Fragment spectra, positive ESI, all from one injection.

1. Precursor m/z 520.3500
486.3147 13
485.3105 42 C26H45O8+ (loss of H2O + NH3)
447.3490 6
315.2171 16 C17H31O5+
246.1419 5
245.1383 32 C12H21O5+
228.1312 13
227.1280 100 C12H19O4+
213.1115 5 C11H17O4+
189.1123 38 C9H17O4+
171.1019 9 C9H15O3+
153.0915 5 C9H13O2+
149.0599 4 C9H9O2+
143.1068 11 C8H15O2+
135.0806 6 C9H11O+
133.0861 5 C6H13O3+
125.0962 57 C8H13O+
121.1014 4 C9H13+
111.0808 5 C7H11O+
109.1013 7 C8H13+
107.0856 15 C8H11+
99.0805 37 C6H11O+
97.1013 34 C7H13+
95.0856 5 C7H11+
93.0700 8 C7H9+
89.0599 11 C4H9O2+
87.0443 4 C4H7O2+
83.0857 12 C6H11+
81.0700 9 C6H9+
79.0545 5 C6H7+
71.0859 30 C5H11+
69.0702 6 C5H9+
67.0546 8 C5H7+
59.0496 5 C3H7O+
57.0704 4 C4H9+
55.0547 9 C4H7+
Assignment: C26H50NO9+; most likely C26H46O9 as [M+NH4]+. No structure assigned. Eluted at 4.2 min.

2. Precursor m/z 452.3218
318.1996 7
317.1958 40
273.1694 9
261.1332 9
256.1627 4
255.1589 23
218.1107 3
217.1073 32 C10H17O5+
199.0967 2
173.0810 16 C8H13O4+
164.1365 8
163.1330 96 C8H19O3+
157.0861 16 C8H13O3+
156.0738 7
155.0704 93 C8H11O3+
146.1259 6
145.1224 71 C8H17O2+
129.0549 2
111.0441 15 C6H7O2+
107.0703 22 C4H11O3+
101.0962 14 C6H13O+
90.0631 4
89.0598 100 C4H9O2+
83.0856 4
73.0651 5 C4H9O+
57.0704 14 C4H9+
55.0548 7 C4H7+
Assignment: Likely Bis[2-(2-butoxyethoxy)ethyl] hexandioate, CCCCOCCOCCOC(=O)CCCCC(=O)OCCOCCOCCCC (C22H42O8, [M+NH4]+). Eluted at 4.2 min.
Ranked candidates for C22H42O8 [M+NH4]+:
Bis[2-(2-butoxyethoxy)ethyl] hexandioate, CCCCOCCOCCOC(=O)CCCCC(=O)OCCOCCOCCCC 0.71
bis[2-(2-butoxyethoxy)ethyl] 2-propylpropanedioate, CCCCOCCOCCOC(=O)C(CCC)C(=O)OCCOCCOCCCC 0.03
other 0.26

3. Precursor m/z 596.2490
492.4116 3
447.3449 7
193.0858 34 C11H13O3+
177.1124 6 C8H17O4+
165.0914 6 C10H13O2+
163.1120 6 C11H15O+
159.1173 6 C12H15+
150.0630 12
149.0598 100 C9H9O2+
147.1171 6 C11H15+
135.1170 8 C10H15+
135.0806 4
133.1014 7 C10H13+
133.0857 14 C6H13O3+
131.0704 5 C6H11O3+
127.1121 6 C8H15O+
125.0960 10 C8H13O+
123.0806 3
121.1014 6 C9H13+
121.0648 10 C8H9O+
119.0858 7 C9H11+
111.0805 4
109.1014 10 C8H13+
107.0856 10 C8H11+
105.0338 13 C7H5O+
99.0443 7 C5H7O2+
95.0856 9 C7H11+
95.0492 6 C6H7O+
93.0699 13 C7H9+
89.0598 34 C4H9O2+
87.0442 31 C4H7O2+
81.0701 7 C6H9+
73.0288 6 C3H5O2+
71.0858 13 C5H11+
71.0495 4
57.0704 13 C4H9+
Assignment: Tentative composition C32H38NO10+. The call may need more than this one scan. Eluted at 4.2 min.

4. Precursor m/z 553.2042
553.2046 100 C28H34NaO10+ (precursor)
447.3468 2
432.1703 1
431.1687 5
334.0975 6
333.0943 38 C15H18NaO7+
233.0788 7 C11H14NaO4+
163.0751 2 C10H11O2+
149.0964 1
149.0599 3 C9H9O2+
143.1066 1
135.0804 1
133.1009 2 C10H13+
133.0860 4 C6H13O3+
127.1122 2 C8H15O+
125.0960 3 C8H13O+
121.1012 1
121.0651 2 C8H9O+
119.0855 1
111.0807 2 C7H11O+
109.1012 3 C8H13+
109.0648 2 C7H9O+
107.0857 3 C8H11+
105.0336 3 C7H5O+
97.1012 2 C7H13+
95.0857 2 C7H11+
95.0491 2 C6H7O+
93.0701 3 C7H9+
89.0598 6 C4H9O2+
87.0442 7 C4H7O2+
85.1012 2 C6H13+
81.0700 2 C6H9+
71.0858 4 C5H11+
71.0494 1
59.0497 2 C3H7O+
57.0704 2 C4H9+
Assignment: C28H34NaO10+; most likely C28H34O10 as [M+Na]+. No structure assigned. Eluted at 4.2 min.

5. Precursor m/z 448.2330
164.0789 11
163.0755 100 C10H11O2+
150.0633 7
149.0599 77 C9H9O2+
106.0370 3
105.0336 37 C7H5O+
Assignment: C24H34NO7+; most likely C24H30O7 as [M+NH4]+. No structure assigned. Eluted at 4.2 min.

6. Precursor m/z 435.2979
337.2735 12 C21H37O3+ (loss of CH6O5)
335.1661 9
317.1969 8 C16H29O6+
263.2362 7
253.0859 14
217.1075 9 C10H17O5+
173.0805 7 C8H13O4+
163.1331 29 C8H19O3+
157.0863 8 C8H13O3+
155.0704 44 C8H11O3+
155.0106 18
149.1327 6 C11H17+
149.0599 100 C9H9O2+
145.1226 18 C8H17O2+
125.0963 8 C8H13O+
121.1012 9 C9H13+
119.0858 7 C9H11+
111.0440 7 C6H7O2+
109.1014 17 C8H13+
107.0856 11 C8H11+
107.0704 8 C4H11O3+
105.0337 27 C7H5O+
99.0802 11 C6H11O+
98.9841 11
97.1012 7 C7H13+
95.0855 19 C7H11+
93.0700 12 C7H9+
89.0598 54 C4H9O2+
89.0235 9 C3H5O3+
83.0855 11 C6H11+
81.0701 14 C6H9+
71.0859 9 C5H11+
69.0703 7 C5H9+
67.0547 14 C5H7+
57.0704 17 C4H9+
55.0547 10 C4H7+
Assignment: [M+H]+ of C22H42O8; probably Bis[2-(2-butoxyethoxy)ethyl] hexandioate, CCCCOCCOCCOC(=O)CCCCC(=O)OCCOCCOCCCC or a near isomer. Eluted at 4.2 min.
Ranked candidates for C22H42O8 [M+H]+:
Bis[2-(2-butoxyethoxy)ethyl] hexandioate, CCCCOCCOCCOC(=O)CCCCC(=O)OCCOCCOCCCC 0.42
bis[2-[2-(2-methylpropoxy)ethoxy]ethyl] hexanedioate, CC(C)COCCOCCOC(=O)CCCCC(=O)OCCOCCOCC(C)C 0.03
other 0.55

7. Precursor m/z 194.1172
194.1177 100 C11H16NO2+ (precursor)
177.1272 3
175.1481 4
167.0699 4
159.1166 7
149.1327 4
149.0960 7 C10H13O+ (loss of CH3NO)
147.1173 4
138.0662 10
136.0476 4
135.1168 21 C10H15+ (loss of CHNO2)
135.0804 9 C9H11O+ (loss of C2H5NO)
135.0442 56 C8H7O2+ (loss of C3H9N)
133.1012 16 C10H13+ (loss of CH3NO2)
121.1011 7 C9H13+ (loss of C2H3NO2)
119.0856 11 C9H11+ (loss of C2H5NO2)
111.0805 3 C7H11O+ (loss of C4H5NO)
109.1012 7 C8H13+ (loss of C3H3NO2)
107.0856 21 C8H11+ (loss of C3H5NO2)
105.0700 3 C8H9+ (loss of C3H7NO2)
101.0597 3 C5H9O2+ (loss of C6H7N)
97.0648 3 C6H9O+ (loss of C5H7NO)
95.0856 12 C7H11+ (loss of C4H5NO2)
95.0492 11 C6H7O+ (loss of C5H9NO)
93.0699 17 C7H9+
89.0599 12
85.0648 4 C5H9O+
83.0857 3 C6H11+
83.0491 6 C5H7O+
81.0700 14 C6H9+
69.0702 7 C5H9+
67.0546 4 C5H7+
59.0496 11 C3H7O+
58.0656 18 C3H8N+
57.0703 3 C4H9+
55.0548 3 C4H7+
Assignment: C11H16NO2+; most likely C11H15NO2 as [M+H]+. No structure assigned. Eluted at 4.2 min.
Ranked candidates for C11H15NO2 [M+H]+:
1,3-Benzodioxolylbutanamine, CCC(N)Cc1ccc2c(c1)OCO2 0.21
other 0.79

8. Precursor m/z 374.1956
177.0911 6 C11H13O2+
164.0789 26
163.0755 100 C10H11O2+
106.0369 8
105.0336 37 C7H5O+
91.0543 3
Assignment: C21H28NO5+; most likely C21H24O5 as [M+NH4]+. No structure assigned. Likely class: Benzene and substituted derivatives. Eluted at 4.2 min.
Ranked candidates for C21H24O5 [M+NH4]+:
CC(COC(C)C(C)OC(=O)c1ccccc1)OC(=O)c1ccccc1 (in silico) 0.16
other 0.84

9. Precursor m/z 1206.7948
447.3465 6 C28H47O4+
291.2316 11 C19H31O2+
273.2216 2
247.2056 13 C17H27O+
177.1124 10 C8H17O4+
175.0966 5 C8H15O4+
165.0913 3
163.1118 3
149.0964 6 C10H13O+
147.0805 8 C10H11O+
135.0805 5 C9H11O+
134.0894 2
133.0860 48 C6H13O3+
131.0704 11 C6H11O3+
121.0648 9 C8H9O+
117.0910 5 C6H13O2+
113.0596 4
107.0703 3
91.0543 3
90.0630 3
89.0598 100 C4H9O2+
87.0442 42 C4H7O2+
85.1013 15 C6H13+
73.0651 6 C4H9O+
73.0287 4
71.0859 26 C5H11+
57.0704 13 C4H9+
Assignment: Likely CCCCCCCCCc1ccc(OCCOCCOCCOCCOCCOCCOCCOCCOCCOCCOCCOCCOCCOCCOCCOCCOCCOCCOCCOCCOCCOCCO)cc1 (C59H112O23, [M+NH4]+). Eluted at 4.3 min.
Ranked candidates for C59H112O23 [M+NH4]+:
CCCCCCCCCc1ccc(OCCOCCOCCOCCOCCOCCOCCOCCOCCOCCOCCOCCOCCOCCOCCOCCOCCOCCOCCOCCOCCOCCO)cc1 0.70
other 0.30

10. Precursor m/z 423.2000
423.1992 100 C20H32NaO8+ (precursor)
407.3370 35
367.1369 8 C16H24NaO8+ (loss of C4H8)
263.2373 4
239.1490 34 C10H23O6+
195.1231 3
177.1120 11 C8H17O4+
151.0965 4 C6H15O4+
149.1327 3
143.0699 4 C7H11O3+
135.1169 3
133.0860 60 C6H13O3+
125.0598 8 C7H9O2+
123.1169 4 C9H15+
121.1013 4 C9H13+
119.0857 3
115.0756 3
113.1327 3
111.1169 5 C8H15+
109.1012 7 C8H13+
109.0650 3
107.0856 4
107.0705 3
99.1168 7 C7H15+
97.1012 7 C7H13+
97.0649 10 C6H9O+
95.0856 9 C7H11+
93.0698 4 C7H9+
89.0598 91 C4H9O2+
85.1013 37 C6H13+
83.0856 6 C6H11+
81.0701 9 C6H9+
71.0858 44 C5H11+
69.0702 9 C5H9+
67.0546 4 C5H7+
57.0704 49 C4H9+
Assignment: C20H32NaO8+; most likely C20H32O8 as [M+Na]+. No structure assigned. Likely class: Carboxylic acids and derivatives. Another ion of the same compound would help confirm this. Eluted at 4.3 min.

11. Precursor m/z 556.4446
539.4163 5 C28H59O9+ (loss of NH3)
447.3475 5
371.2276 5 C16H35O9+
301.2731 3
283.1752 2
257.2473 2
221.1381 3
177.1123 18 C8H17O4+
134.0894 3
133.0860 64 C6H13O3+
131.0704 3
125.0959 2
117.0911 6 C6H13O2+
113.1324 3
111.1169 6 C8H15+
109.1013 2
107.0856 2
99.1169 6 C7H15+
97.1012 6 C7H13+
93.0699 5 C7H9+
90.0630 4
89.0598 100 C4H9O2+
87.0441 8 C4H7O2+
85.1013 29 C6H13+
83.0856 3
73.0651 6 C4H9O+
71.0858 37 C5H11+
69.0702 5 C5H9+
59.0496 6 C3H7O+
57.0704 44 C4H9+
55.0548 2
Assignment: [M+NH4]+ of C28H58O9; probably Octaethylene glycol monododecyl ether, CCCCCCCCCCCCOCCOCCOCCOCCOCCOCCOCCOCCO or a near isomer. Likely class: Organooxygen compounds. Eluted at 4.4 min.
Ranked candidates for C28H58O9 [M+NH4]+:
Octaethylene glycol monododecyl ether, CCCCCCCCCCCCOCCOCCOCCOCCOCCOCCOCCOCCO 0.73
other 0.27

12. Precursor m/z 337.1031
337.1045 100 C18H18NaO5+ (precursor)
320.2888 2
319.2844 7
221.1538 1
152.1000 3
151.0966 29
134.0896 1
133.0860 8
113.1325 1
111.1167 1
109.1014 1
107.0856 1
107.0702 2 C4H11O3+
99.1169 2
99.0804 1
97.1013 1 C7H13+
95.0855 1
90.0630 1
89.0598 28
86.1045 1
85.1013 18 C6H13+
83.0856 1
81.0700 1
72.0891 1
71.0858 24 C5H11+
69.0702 1 C5H9+
67.0546 1
58.0737 1
57.0704 26 C4H9+
Assignment: Tentative composition C18H18NaO5+. This scan alone may not settle the call. Eluted at 4.4 min.

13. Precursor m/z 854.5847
447.3471 4 C28H47O4+
292.2345 3
291.2315 17 C19H31O2+
273.2210 3
247.2056 16 C17H27O+
211.1332 2
193.1223 2
191.1065 2
177.1124 14 C8H17O4+
175.0967 5 C8H15O4+
165.0913 5 C10H13O2+
163.1119 3
149.0964 6 C10H13O+
147.0806 9 C10H11O+
135.0805 4
134.0895 3
133.0860 58 C6H13O3+
131.0704 9 C6H11O3+
121.0648 12 C8H9O+
119.0856 2
117.0910 3
93.0699 2
91.0541 2
90.0631 3
89.0598 100 C4H9O2+
87.0442 33 C4H7O2+
85.1013 18 C6H13+
73.0651 4 C4H9O+
71.0859 29 C5H11+
57.0704 14 C4H9+
Assignment: Tentatively CCCCCCCCCc1ccc(OCCOCCOCCOCCOCCOCCOCCOCCOCCOCCOCCOCCOCCOCCO)cc1 or a related isomer (C43H80O15, [M+NH4]+). Likely class: Phenol ethers. Eluted at 4.4 min.
Ranked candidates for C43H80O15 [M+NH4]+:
CCCCCCCCCc1ccc(OCCOCCOCCOCCOCCOCCOCCOCCOCCOCCOCCOCCOCCOCCO)cc1 0.33
CCC(C)CCC(CC)c1ccc(OCCOCCOCCOCCOCCOCCOCCOCCOCCOCCOCCOCCOCCOCCO)cc1 0.06
CCCCCCC(C)(C)c1ccc(OCCOCCOCCOCCOCCOCCOCCOCCOCCOCCOCCOCCOCCOCCO)cc1 0.04
other 0.57

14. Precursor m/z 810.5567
447.3470 5
335.2576 2
292.2350 3
291.2314 18 C19H31O2+
273.2213 2
247.2056 15 C17H27O+
193.1224 2
191.1066 3
177.1124 13 C8H17O4+
175.0969 5 C8H15O4+
165.0911 5 C10H13O2+
163.1117 5 C11H15O+
149.0963 6 C10H13O+
147.0805 9 C10H11O+
135.0804 4 C9H11O+
134.0892 3
133.0860 60 C6H13O3+
131.0704 9 C6H11O3+
121.0648 11 C8H9O+
117.0910 3
90.0632 3
89.0598 100 C4H9O2+
87.0442 31 C4H7O2+
85.1013 19 C6H13+
73.0650 4
71.0858 28 C5H11+
57.0704 14 C4H9+
Assignment: Tentatively CCCCCCCCCc1ccc(OCCOCCOCCOCCOCCOCCOCCOCCOCCOCCOCCOCCOCCO)cc1 or a related isomer (C41H76O14, [M+NH4]+). Eluted at 4.4 min.
Ranked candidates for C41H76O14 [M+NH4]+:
CCCCCCCCCc1ccc(OCCOCCOCCOCCOCCOCCOCCOCCOCCOCCOCCOCCOCCO)cc1 0.23
CCCCCCC(C)(C)c1ccc(OCCOCCOCCOCCOCCOCCOCCOCCOCCOCCOCCOCCOCCO)cc1 0.05
CCC(C)CCC(CC)c1ccc(OCCOCCOCCOCCOCCOCCOCCOCCOCCOCCOCCOCCOCCO)cc1 0.05
CCCCCC(C)(CC)c1ccc(OCCOCCOCCOCCOCCOCCOCCOCCOCCOCCOCCOCCOCCO)cc1 0.03
other 0.64

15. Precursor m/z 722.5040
447.3473 5
335.2580 3
292.2345 3
291.2314 18 C19H31O2+
273.2208 2
248.2095 2
247.2055 16 C17H27O+
209.1176 3
193.1222 2
191.1070 2
184.0735 9
177.1124 14 C8H17O4+
175.0970 5 C8H15O4+
165.0911 8 C10H13O2+
163.1119 4
149.0963 5 C10H13O+
147.0805 9 C10H11O+
135.0803 4
134.0892 3
133.0860 55 C6H13O3+
131.0704 7 C6H11O3+
121.0648 14 C8H9O+
117.0911 2
93.0700 2
91.0542 2
90.0631 3
89.0598 100 C4H9O2+
87.0441 25 C4H7O2+
85.1013 18 C6H13+
73.0651 3
71.0858 29 C5H11+
57.0704 12 C4H9+
Assignment: Tentatively CCCCCCCCCc1ccc(OCCOCCOCCOCCOCCOCCOCCOCCOCCOCCOCCO)cc1 or a related isomer (C37H68O12, [M+NH4]+). Likely class: Phenol ethers. Eluted at 4.4 min.
Ranked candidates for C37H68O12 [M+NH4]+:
CCCCCCCCCc1ccc(OCCOCCOCCOCCOCCOCCOCCOCCOCCOCCOCCO)cc1 0.37
CCCCCCC(C)(C)c1ccc(OCCOCCOCCOCCOCCOCCOCCOCCOCCOCCOCCO)cc1 0.11
CCC(C)CCC(CC)c1ccc(OCCOCCOCCOCCOCCOCCOCCOCCOCCOCCOCCO)cc1 0.06
other 0.46

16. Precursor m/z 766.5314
447.3466 5
335.2580 2
292.2345 3
291.2314 18 C19H31O2+
273.2219 2
247.2057 15 C17H27O+
221.1381 3
209.1172 2
193.1228 2
191.1069 3
177.1124 16 C8H17O4+
175.0966 4 C8H15O4+
165.0912 5 C10H13O2+
163.1119 4
149.0963 7 C10H13O+
147.0806 10 C10H11O+
135.0806 4 C9H11O+
134.0895 3
133.0860 58 C6H13O3+
131.0704 10 C6H11O3+
121.0648 14 C8H9O+
117.0909 2
90.0631 4
89.0598 100 C4H9O2+
87.0442 31 C4H7O2+
85.1013 17 C6H13+
73.0651 4 C4H9O+
73.0287 2
71.0858 28 C5H11+
57.0704 14 C4H9+
Assignment: Tentatively CCCCCCCCCc1ccc(OCCOCCOCCOCCOCCOCCOCCOCCOCCOCCOCCOCCO)cc1 or a related isomer (C39H72O13, [M+NH4]+). Eluted at 4.4 min.
Ranked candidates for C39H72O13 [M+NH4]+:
CCCCCCCCCc1ccc(OCCOCCOCCOCCOCCOCCOCCOCCOCCOCCOCCOCCO)cc1 0.33
CCCCCCC(C)(C)c1ccc(OCCOCCOCCOCCOCCOCCOCCOCCOCCOCCOCCOCCO)cc1 0.04
other 0.63

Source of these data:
Sample origin: Homo sapiens
Mass spectrometer: Q Exactive
Study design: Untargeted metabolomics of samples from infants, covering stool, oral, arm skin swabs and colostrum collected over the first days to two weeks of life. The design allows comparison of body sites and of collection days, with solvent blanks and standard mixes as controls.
Time: day 5
Method: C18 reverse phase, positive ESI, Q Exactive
Extract: ethanol-water (9:1)
Material: oral cavity swab
